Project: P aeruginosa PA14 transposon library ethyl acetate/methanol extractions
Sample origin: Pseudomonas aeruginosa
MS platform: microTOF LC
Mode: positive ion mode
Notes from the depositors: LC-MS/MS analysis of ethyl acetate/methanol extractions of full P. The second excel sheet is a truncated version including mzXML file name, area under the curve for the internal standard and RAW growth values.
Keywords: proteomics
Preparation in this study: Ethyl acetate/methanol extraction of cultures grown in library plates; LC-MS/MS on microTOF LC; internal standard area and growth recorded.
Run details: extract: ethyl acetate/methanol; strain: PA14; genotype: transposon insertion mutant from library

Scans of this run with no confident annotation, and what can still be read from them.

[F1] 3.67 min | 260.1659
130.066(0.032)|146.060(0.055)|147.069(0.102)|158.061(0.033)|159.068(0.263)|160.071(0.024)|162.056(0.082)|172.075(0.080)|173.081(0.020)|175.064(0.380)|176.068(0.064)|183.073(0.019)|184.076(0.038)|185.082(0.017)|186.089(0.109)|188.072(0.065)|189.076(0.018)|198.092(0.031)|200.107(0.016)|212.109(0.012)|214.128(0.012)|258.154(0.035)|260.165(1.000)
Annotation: Reads as calcium adduct ion (CaC15H26N+).

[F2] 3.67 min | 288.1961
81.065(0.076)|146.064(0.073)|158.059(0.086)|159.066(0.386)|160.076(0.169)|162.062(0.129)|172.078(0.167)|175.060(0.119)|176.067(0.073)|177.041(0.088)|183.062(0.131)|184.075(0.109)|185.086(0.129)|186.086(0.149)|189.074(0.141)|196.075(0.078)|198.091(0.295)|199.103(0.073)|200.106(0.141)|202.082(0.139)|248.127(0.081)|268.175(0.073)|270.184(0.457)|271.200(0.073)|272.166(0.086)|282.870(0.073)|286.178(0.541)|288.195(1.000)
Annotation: Best ion formula, uncertain: C18H26NO2+.

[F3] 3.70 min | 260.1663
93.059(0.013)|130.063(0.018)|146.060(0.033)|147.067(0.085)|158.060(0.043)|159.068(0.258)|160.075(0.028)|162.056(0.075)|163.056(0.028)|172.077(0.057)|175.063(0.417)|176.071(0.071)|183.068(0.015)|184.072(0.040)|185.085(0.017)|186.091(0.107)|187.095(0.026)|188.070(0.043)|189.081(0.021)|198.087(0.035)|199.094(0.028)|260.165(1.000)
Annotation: Reads as calcium adduct ion (CaC15H26N+).

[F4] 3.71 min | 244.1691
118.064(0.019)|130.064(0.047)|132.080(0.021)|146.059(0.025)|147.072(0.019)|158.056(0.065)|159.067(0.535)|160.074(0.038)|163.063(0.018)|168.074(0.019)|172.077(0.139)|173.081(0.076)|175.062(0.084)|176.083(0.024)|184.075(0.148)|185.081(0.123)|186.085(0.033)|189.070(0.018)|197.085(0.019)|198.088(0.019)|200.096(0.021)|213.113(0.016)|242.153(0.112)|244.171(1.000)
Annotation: Likely HHQ, CCCCCCCc1cc(=O)c2ccccc2[nH]1 (C16H21NO, [M+H]+). Likely class: Quinolines and derivatives.
Peak assignments: 130.064 C9H8N+; 132.080 C9H10N+; 146.059 C9H8NO+ (piece *c1cc(=O)c2ccccc2[nH]1); 160.074 C10H10NO+ (piece *Cc1cc(=O)c2ccccc2[nH]1); 172.077 C11H10NO+ (piece *CCc1cc(=O)c2ccccc2[nH]1); 244.171 precursor
Structure candidates for C16H21NO [M+H]+, most likely first: HHQ, CCCCCCCc1cc(=O)c2ccccc2[nH]1 (0.85); something else (0.15)

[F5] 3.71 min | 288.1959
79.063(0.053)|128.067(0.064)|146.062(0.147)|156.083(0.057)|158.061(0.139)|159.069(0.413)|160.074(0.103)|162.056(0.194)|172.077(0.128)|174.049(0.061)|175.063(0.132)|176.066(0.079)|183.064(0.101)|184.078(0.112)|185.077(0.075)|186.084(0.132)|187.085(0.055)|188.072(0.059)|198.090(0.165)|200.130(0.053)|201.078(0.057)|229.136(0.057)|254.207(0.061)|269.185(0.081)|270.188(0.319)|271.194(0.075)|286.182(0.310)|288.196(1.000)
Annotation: Ion formula C18H26NO2+; adduct and structure open.

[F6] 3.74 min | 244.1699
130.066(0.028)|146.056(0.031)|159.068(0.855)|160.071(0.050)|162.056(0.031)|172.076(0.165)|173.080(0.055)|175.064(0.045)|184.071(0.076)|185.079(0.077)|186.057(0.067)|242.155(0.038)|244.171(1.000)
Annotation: Likely HHQ, CCCCCCCc1cc(=O)c2ccccc2[nH]1 (C16H21NO, [M+H]+). A better scan would help confirm this.
Peak assignments: 172.076 C11H10NO+ (piece *CCc1cc(=O)c2ccccc2[nH]1); 244.171 precursor
Structure candidates for C16H21NO [M+H]+, most likely first: HHQ, CCCCCCCc1cc(=O)c2ccccc2[nH]1 (0.77); something else (0.23)

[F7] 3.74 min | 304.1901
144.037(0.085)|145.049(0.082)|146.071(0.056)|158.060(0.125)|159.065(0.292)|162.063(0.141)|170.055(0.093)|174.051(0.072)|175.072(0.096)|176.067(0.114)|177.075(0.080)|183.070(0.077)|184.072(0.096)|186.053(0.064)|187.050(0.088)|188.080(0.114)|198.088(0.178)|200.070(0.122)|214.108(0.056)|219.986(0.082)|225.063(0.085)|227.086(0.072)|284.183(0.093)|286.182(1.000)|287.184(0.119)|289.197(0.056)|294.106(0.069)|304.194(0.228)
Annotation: Ion formula C18H26NO3+; adduct and structure open. Likely class: Quinolines and derivatives. A better scan would help confirm this.
Peak assignments: 158.060 C10H8NO+; 286.182 C18H24NO2+ loss of H2O; 304.194 precursor

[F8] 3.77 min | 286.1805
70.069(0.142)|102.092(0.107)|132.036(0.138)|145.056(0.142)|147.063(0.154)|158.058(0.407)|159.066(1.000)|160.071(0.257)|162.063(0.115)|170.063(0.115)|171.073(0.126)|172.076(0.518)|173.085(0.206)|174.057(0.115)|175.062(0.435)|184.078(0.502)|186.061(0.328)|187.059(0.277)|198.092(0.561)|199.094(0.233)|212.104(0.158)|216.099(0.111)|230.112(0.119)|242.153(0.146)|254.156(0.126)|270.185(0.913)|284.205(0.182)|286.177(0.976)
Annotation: C18H24NO2+; most likely C18H23NO2 as [M+H]+. No structure assigned. Some main peaks are unassigned, so the spectrum may be mixed.

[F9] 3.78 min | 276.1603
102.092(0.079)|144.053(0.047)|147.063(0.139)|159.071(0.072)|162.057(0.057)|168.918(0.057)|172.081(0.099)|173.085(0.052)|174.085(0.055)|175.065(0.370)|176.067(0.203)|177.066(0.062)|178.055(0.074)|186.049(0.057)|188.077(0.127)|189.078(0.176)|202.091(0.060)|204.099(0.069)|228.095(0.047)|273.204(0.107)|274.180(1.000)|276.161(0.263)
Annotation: Best ion formula, uncertain: C16H22NO3+. A better scan would help confirm this. Some main peaks are unassigned, so the spectrum may be mixed.

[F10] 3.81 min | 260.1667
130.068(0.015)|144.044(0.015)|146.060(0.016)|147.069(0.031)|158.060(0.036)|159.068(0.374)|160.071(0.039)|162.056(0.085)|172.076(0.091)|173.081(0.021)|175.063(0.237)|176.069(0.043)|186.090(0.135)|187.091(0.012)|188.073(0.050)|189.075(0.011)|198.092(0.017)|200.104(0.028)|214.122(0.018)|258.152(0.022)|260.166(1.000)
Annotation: Reads as calcium adduct ion (CaC15H26N+).

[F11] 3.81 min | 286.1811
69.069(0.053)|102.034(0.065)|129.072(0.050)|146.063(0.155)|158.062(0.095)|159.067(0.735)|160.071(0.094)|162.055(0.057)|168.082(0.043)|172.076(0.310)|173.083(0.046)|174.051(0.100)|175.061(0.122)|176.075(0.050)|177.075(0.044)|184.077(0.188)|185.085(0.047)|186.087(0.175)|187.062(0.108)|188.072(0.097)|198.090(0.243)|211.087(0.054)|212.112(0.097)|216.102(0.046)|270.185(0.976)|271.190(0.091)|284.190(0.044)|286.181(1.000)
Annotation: C18H24NO2+; most likely C18H23NO2 as [M+H]+. No structure assigned.
Peak assignments: 69.069 C5H9+; 102.034 C7H4N+; 129.072 C10H9+; 158.062 C10H8NO+; 162.055 C9H8NO2+; 168.082 C12H10N+; 172.076 C11H10NO+; 184.077 C12H10NO+; 188.072 C11H10NO2+ loss of C7H14; 198.090 C13H12NO+ loss of C5H12O; 216.102 C13H14NO2+ loss of C5H10; 286.181 precursor
Structure candidates for C18H23NO2 [M+H]+, most likely first: CCCCCC=CCc1c(C)c(O)c2ccccc2[n+]1[O-] (0.15); 1-hydroxy-2-(non-1-en-1-yl)quinolin-4-one, CCCCCCCC=Cc1cc(=O)c2ccccc2n1O (0.03); something else (0.82)

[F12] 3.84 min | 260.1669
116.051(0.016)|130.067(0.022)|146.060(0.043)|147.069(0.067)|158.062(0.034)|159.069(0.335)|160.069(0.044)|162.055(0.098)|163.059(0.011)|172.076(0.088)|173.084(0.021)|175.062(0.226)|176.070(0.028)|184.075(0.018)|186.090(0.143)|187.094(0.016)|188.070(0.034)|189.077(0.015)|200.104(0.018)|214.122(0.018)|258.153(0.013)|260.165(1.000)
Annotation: Reads as calcium adduct ion (CaC15H26N+).

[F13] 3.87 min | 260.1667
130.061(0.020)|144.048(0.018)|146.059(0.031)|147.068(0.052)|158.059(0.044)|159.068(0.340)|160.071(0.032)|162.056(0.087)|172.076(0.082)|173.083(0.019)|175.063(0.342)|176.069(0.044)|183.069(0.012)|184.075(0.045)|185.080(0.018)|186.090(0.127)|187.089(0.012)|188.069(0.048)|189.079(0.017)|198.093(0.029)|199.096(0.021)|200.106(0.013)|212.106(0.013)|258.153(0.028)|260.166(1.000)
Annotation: Reads as calcium adduct ion (CaC15H26N+).

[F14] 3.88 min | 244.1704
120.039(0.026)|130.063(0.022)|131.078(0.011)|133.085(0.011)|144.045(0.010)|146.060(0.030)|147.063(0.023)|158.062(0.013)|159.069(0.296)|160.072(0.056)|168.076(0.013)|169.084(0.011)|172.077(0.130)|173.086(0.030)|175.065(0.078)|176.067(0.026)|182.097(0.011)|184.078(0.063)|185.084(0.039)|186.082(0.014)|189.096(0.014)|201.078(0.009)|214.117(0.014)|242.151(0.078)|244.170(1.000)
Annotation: Likely HHQ, CCCCCCCc1cc(=O)c2ccccc2[nH]1 (C16H21NO, [M+H]+).
Peak assignments: 146.060 C9H8NO+ (piece *c1cc(=O)c2ccccc2[nH]1); 158.062 C10H8NO+ (piece *Cc1cc(=O)c2ccccc2[nH]1); 172.077 C11H10NO+ (piece *CCc1cc(=O)c2ccccc2[nH]1); 244.170 precursor
Structure candidates for C16H21NO [M+H]+, most likely first: HHQ, CCCCCCCc1cc(=O)c2ccccc2[nH]1 (0.85); something else (0.15)

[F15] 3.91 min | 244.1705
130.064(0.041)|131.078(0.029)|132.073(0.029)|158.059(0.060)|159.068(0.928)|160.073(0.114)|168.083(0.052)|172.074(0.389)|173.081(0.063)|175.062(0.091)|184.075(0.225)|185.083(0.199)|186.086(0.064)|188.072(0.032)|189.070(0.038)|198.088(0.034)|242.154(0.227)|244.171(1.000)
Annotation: [M+H]+ of C16H21NO: HHQ, CCCCCCCc1cc(=O)c2ccccc2[nH]1.
